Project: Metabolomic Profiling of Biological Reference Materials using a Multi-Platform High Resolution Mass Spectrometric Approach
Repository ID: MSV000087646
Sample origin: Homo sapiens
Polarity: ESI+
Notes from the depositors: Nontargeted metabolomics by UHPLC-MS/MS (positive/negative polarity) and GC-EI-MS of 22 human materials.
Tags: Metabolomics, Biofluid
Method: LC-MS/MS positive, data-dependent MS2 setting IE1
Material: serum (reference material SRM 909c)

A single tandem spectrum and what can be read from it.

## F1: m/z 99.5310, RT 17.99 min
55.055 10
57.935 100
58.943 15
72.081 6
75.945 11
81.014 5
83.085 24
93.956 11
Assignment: No formula scored well. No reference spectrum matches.
